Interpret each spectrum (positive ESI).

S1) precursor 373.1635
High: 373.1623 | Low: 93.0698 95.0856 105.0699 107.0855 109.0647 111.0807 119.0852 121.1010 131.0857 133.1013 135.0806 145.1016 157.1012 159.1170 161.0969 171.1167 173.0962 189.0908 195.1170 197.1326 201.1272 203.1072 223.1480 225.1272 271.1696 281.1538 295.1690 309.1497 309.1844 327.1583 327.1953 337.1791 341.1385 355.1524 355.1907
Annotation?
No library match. No confident formula. Small ions: 171.1167 C13H15+, 159.1170 C12H15+, 135.0806 C9H11O+, 133.1013 C10H13+, 131.0857 C10H11+, 121.1010 C9H13+, 119.0852 C9H11+, 111.0807 C7H11O+, 109.0647 C7H9O+, 107.0855 C8H11+, 105.0699 C8H9+, 95.0856 C7H11+, 93.0698 C7H9+. RT 453 s.

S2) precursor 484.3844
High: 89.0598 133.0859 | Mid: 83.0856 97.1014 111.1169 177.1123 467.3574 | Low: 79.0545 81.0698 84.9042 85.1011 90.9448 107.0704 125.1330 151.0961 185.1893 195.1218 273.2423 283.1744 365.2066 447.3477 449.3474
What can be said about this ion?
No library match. No confident formula. Small ions: 133.0859 C6H13O3+, 111.1169 C8H15+, 97.1014 C7H13+, 89.0598 C4H9O2+, 85.1011 C6H13+, 83.0856 C6H11+. RT 539 s.

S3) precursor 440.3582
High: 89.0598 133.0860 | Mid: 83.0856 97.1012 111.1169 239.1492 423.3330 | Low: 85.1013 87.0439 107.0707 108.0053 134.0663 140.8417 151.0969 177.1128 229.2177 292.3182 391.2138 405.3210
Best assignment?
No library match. No confident formula. Small ions: 133.0860 C6H13O3+, 111.1169 C8H15+, 107.0707 C4H11O3+, 97.1012 C7H13+, 89.0598 C4H9O2+, 83.0856 C6H11+. RT 538 s.

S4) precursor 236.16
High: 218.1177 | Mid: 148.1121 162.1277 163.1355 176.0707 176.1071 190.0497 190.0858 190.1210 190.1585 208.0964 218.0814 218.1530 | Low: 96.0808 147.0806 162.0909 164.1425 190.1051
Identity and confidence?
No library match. No confident formula. RT 188 s.

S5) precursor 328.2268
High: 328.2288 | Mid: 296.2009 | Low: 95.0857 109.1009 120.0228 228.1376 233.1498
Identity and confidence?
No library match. No confident formula. Small ions: 109.1009 C8H13+, 95.0857 C7H11+. RT 580 s.

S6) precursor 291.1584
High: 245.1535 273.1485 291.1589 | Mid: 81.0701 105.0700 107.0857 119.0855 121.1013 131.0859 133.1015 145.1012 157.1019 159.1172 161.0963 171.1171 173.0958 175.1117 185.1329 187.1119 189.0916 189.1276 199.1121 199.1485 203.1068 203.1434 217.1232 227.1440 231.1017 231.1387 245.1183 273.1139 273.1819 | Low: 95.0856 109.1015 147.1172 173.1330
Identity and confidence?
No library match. No confident formula. Small ions: 173.1330 C13H17+, 171.1171 C13H15+, 159.1172 C12H15+, 147.1172 C11H15+, 133.1015 C10H13+, 131.0859 C10H11+, 121.1013 C9H13+, 119.0855 C9H11+, 109.1015 C8H13+, 107.0857 C8H11+, 105.0700 C8H9+, 95.0856 C7H11+, 81.0701 C6H9+. RT 471 s.

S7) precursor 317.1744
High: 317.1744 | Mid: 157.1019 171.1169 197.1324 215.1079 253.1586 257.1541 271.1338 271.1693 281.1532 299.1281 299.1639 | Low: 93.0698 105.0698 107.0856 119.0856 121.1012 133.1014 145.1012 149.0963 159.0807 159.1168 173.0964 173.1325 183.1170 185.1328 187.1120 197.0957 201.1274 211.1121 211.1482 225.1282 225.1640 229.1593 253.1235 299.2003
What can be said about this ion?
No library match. No confident formula. Small ions: 173.1325 C13H17+, 171.1169 C13H15+, 159.1168 C12H15+, 149.0963 C10H13O+, 133.1014 C10H13+, 121.1012 C9H13+, 119.0856 C9H11+, 107.0856 C8H11+, 105.0698 C8H9+, 93.0698 C7H9+. RT 434 s.

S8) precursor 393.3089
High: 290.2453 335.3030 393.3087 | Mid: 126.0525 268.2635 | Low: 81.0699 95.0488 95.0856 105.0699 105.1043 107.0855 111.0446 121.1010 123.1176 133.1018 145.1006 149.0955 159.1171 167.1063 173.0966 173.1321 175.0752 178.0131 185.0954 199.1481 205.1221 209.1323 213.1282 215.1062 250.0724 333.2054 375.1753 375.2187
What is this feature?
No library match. No confident formula. Small ions: 173.1321 C13H17+, 159.1171 C12H15+, 121.1010 C9H13+, 107.0855 C8H11+, 105.0699 C8H9+, 95.0856 C7H11+, 95.0488 C6H7O+, 81.0699 C6H9+. RT 577 s.

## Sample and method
Source given for the study: environmental samples
MS platform: Q Exactive
Study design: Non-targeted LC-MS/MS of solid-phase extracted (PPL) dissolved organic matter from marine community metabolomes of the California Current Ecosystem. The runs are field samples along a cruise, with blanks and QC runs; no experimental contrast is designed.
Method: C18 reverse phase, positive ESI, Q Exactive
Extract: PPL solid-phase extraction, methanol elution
Material: seawater dissolved organic matter
Latitude and longitude as deposited: 34.85 N, 121.50 W
Title: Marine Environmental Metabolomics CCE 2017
